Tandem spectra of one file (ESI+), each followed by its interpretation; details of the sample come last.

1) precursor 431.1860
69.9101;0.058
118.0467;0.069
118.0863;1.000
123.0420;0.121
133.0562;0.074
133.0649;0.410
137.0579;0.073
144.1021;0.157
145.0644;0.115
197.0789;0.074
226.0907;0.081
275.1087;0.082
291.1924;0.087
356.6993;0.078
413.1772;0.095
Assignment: The ion is C27H27O5+. This scan alone may not settle the call. Much of the strong signal is not assigned to this ion. Observed at 249 s.

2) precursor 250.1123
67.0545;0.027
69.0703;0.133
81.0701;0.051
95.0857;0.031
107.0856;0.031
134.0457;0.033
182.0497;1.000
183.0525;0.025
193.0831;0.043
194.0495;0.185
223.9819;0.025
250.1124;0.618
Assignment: [M+H]+ of C11H15N5S; best candidate, uncertain: N-(3-methylbut-2-enyl)-2-methylsulfanyl-7H-purin-6-amine, CSc1nc(NCC=C(C)C)c2[nH]cnc2n1. Observed at 251 s.
Possible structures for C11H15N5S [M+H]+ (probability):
  61% N-(3-methylbut-2-enyl)-2-methylsulfanyl-7H-purin-6-amine, CSc1nc(NCC=C(C)C)c2[nH]cnc2n1
  39% none of these
Fragment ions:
  250.1124 C11H16N5S+ precursor
  194.0495 C7H8N5S+ (C4H8 lost)
  182.0497 C6H8N5S+ (C5H8 lost)
  81.0701 C6H9+
  69.0703 C5H9+

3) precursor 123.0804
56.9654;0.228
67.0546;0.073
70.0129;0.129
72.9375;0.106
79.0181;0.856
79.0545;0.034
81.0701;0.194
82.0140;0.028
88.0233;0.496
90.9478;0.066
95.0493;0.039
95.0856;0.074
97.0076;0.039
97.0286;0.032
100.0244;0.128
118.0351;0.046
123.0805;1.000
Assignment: Likely formula C8H10O ([M+H]+, ion C8H11O+). Observed at 253 s.

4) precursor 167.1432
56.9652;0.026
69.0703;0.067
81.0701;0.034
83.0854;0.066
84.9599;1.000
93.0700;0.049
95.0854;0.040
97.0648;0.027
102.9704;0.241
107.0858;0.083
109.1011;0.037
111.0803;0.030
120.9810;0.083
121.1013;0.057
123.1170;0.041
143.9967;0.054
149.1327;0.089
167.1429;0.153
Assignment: The ion is C11H19O+. Much of the strong signal is not assigned to this ion. Observed at 254 s.

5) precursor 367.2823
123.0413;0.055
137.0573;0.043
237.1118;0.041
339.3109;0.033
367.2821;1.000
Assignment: Tentative composition C20H40NaO4+. Observed at 256 s.
Fragment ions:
  367.2821 C20H40NaO4+ precursor
  137.0573 C6H10NaO2+
  123.0413 C5H8NaO2+

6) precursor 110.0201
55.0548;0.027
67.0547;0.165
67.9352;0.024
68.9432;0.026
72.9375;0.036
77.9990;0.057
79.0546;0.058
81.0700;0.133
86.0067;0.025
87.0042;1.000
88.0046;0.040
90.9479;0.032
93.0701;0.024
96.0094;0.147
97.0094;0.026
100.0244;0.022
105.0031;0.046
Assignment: No formula scored well. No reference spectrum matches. Observed at 258 s.

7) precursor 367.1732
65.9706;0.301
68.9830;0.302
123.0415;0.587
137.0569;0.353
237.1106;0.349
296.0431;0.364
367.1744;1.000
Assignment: Tentative composition C17H28NaO7+. Another ion of the same compound would help confirm this. Observed at 259 s.
Fragment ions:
  367.1744 C17H28NaO7+ precursor
  237.1106 C11H18NaO4+
  137.0569 C6H10NaO2+
  123.0415 C5H8NaO2+

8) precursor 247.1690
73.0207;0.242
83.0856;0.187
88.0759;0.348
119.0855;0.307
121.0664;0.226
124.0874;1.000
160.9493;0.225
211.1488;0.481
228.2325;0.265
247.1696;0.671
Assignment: The ion is C16H23O2+. This scan alone may not settle the call. Observed at 260 s.

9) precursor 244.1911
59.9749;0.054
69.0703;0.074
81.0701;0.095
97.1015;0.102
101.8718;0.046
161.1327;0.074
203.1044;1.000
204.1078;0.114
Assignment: Tentative composition C13H26NO3+. Another ion of the same compound would help confirm this. Much of the strong signal is not assigned to this ion. Observed at 260 s.

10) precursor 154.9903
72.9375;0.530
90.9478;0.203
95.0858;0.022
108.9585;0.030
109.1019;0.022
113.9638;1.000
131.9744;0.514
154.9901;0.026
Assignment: Likely inorganic or metal-containing ion. Observed at 260 s.

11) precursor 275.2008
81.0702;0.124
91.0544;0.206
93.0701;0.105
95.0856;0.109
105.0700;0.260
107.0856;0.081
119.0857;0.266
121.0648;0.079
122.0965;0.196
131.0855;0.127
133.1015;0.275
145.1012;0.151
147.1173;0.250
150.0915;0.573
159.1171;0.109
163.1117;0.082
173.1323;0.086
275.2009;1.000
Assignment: The ion is C18H27O2+. Observed at 262 s.
Fragment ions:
  275.2009 C18H27O2+ precursor
  173.1323 C13H17+
  163.1117 C11H15O+
  159.1171 C12H15+
  147.1173 C11H15+
  145.1012 C11H13+
  133.1015 C10H13+
  131.0855 C10H11+
  121.0648 C8H9O+
  119.0857 C9H11+
  107.0856 C8H11+
  105.0700 C8H9+
  95.0856 C7H11+
  93.0701 C7H9+
  91.0544 C7H7+
  81.0702 C6H9+

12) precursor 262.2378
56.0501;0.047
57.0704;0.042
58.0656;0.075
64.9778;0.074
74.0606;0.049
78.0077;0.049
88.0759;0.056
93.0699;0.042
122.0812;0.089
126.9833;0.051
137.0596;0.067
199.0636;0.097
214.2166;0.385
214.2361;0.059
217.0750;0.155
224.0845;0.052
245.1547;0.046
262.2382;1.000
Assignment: Tentative composition C14H32NO3+. Observed at 263 s.
Possible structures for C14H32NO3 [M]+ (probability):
  11% CCCCCCCCCC[N+](CO)(CO)CCO (in silico)
  6% CCCCCCCCCC[N+](O)(CCO)CCO (in silico)
  83% none of these
Fragment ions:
  262.2382 C14H32NO3+ precursor
  214.2166 C13H28NO+ (CH4O2 lost)
  122.0812 C4H12NO3+
  93.0699 C7H9+
  88.0759 C4H10NO+
  74.0606 C3H8NO+
  58.0656 C3H8N+
  57.0704 C4H9+
  56.0501 C3H6N+

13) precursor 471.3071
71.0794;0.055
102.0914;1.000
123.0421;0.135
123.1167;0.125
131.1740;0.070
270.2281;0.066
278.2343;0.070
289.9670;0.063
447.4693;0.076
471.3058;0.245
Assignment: Likely formula C24H42N2O7 ([M+H]+, ion C24H43N2O7+). This scan alone may not settle the call. Observed at 266 s.
Fragment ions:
  471.3058 C24H43N2O7+ precursor
  123.1167 C9H15+
  102.0914 C5H12NO+

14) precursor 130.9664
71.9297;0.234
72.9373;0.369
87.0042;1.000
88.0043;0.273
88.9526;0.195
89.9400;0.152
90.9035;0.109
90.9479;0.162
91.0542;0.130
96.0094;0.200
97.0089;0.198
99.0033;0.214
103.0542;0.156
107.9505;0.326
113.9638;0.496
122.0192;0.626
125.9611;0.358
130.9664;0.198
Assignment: Likely iron adduct ion: FeC2H5NO2+. Observed at 268 s.

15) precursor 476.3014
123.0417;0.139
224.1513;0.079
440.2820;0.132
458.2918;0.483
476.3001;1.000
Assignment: Tentative composition C27H42NO6+. Observed at 268 s.
Fragment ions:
  476.3001 C27H42NO6+ precursor
  458.2918 C27H40NO5+ (H2O lost)

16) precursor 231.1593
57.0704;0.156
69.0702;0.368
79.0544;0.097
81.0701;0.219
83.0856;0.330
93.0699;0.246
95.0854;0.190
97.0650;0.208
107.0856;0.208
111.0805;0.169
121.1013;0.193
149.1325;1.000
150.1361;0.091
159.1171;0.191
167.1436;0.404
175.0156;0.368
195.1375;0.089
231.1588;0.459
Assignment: Likely formula C12H22O4 ([M+H]+, ion C12H23O4+). Likely class: Fatty Acyls. Observed at 271 s.
Possible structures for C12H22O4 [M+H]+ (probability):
  30% Dodecanedioic acid, O=C(O)CCCCCCCCCCC(=O)O
  70% none of these
Fragment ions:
  231.1588 C12H23O4+ precursor
  195.1375 C12H19O2+ (2 H2O lost)
  167.1436 C11H19O+ (CH2O2 + H2O lost)
  159.1171 C12H15+ (H8O4 lost)
  149.1325 C11H17+ (CH6O4 lost)
  121.1013 C9H13+
  111.0805 C7H11O+
  107.0856 C8H11+
  97.0650 C6H9O+
  95.0854 C7H11+
  93.0699 C7H9+
  83.0856 C6H11+
  81.0701 C6H9+
  79.0544 C6H7+
  69.0702 C5H9+
  57.0704 C4H9+

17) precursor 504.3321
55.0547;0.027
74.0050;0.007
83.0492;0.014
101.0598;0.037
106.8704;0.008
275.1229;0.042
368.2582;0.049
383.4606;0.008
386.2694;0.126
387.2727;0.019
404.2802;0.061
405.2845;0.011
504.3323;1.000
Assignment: Likely formula C29H45NO6 ([M+H]+, ion C29H46NO6+). Observed at 271 s.
Fragment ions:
  504.3323 C29H46NO6+ precursor
  404.2802 C24H38NO4+
  386.2694 C24H36NO3+
  368.2582 C24H34NO2+
  101.0598 C5H9O2+
  83.0492 C5H7O+
  55.0547 C4H7+

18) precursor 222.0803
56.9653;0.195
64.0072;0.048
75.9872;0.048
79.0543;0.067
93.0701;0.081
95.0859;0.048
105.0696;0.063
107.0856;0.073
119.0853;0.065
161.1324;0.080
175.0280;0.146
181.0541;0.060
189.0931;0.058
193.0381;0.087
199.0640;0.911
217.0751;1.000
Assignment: Likely calcium adduct ion: CaC10H16NO2+. Observed at 272 s.

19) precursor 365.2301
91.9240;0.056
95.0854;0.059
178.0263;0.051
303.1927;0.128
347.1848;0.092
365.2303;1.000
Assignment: Tentative composition C19H34NaO5+. This scan alone may not settle the call. Observed at 275 s.

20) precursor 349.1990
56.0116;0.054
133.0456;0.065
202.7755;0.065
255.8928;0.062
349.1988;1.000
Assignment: Tentative composition C18H30NaO5+. This scan alone may not settle the call. Observed at 275 s.

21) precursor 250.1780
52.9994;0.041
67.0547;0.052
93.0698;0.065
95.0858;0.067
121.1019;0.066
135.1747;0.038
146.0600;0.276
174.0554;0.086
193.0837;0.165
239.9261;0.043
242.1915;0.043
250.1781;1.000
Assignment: The ion is C13H25NNaO2+. Another ion of the same compound would help confirm this. Observed at 276 s.

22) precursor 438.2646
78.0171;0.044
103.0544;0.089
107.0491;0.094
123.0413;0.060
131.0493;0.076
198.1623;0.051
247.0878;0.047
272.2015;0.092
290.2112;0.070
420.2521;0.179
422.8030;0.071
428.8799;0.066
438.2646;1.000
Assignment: Tentative composition C27H36NO4+. Observed at 283 s.
Fragment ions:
  438.2646 C27H36NO4+ precursor
  290.2112 C18H28NO2+
  272.2015 C18H26NO+
  131.0493 C9H7O+
  107.0491 C7H7O+
  103.0544 C8H7+

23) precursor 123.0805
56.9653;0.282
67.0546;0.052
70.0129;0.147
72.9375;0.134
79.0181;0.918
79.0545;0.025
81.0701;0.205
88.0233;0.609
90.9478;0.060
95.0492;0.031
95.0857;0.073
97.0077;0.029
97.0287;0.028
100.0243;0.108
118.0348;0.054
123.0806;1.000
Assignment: Likely formula C8H10O ([M+H]+, ion C8H11O+). Observed at 284 s.

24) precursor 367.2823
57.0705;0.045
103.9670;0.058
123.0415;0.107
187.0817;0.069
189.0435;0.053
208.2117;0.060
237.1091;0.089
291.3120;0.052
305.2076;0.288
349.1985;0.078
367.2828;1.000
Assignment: Tentative composition C20H40NaO4+. This scan alone may not settle the call. Observed at 287 s.

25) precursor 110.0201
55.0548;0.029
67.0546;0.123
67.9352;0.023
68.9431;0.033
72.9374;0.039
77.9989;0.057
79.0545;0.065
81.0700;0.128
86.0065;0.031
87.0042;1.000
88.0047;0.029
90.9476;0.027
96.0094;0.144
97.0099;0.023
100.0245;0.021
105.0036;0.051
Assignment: No formula scored well. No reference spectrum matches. Observed at 290 s.

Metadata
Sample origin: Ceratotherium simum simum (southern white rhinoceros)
Instrument: Q Exactive
Setting: zoo
Extract: methanol-water (1:1)
Method: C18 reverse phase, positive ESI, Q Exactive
Health: healthy
Material: feces
Latitude and longitude as deposited: 32.88 N, 117.23 W
Sex: female
Title: SD Zoo - Rhino fecal samples 2019
Keywords: Rhino, fecal
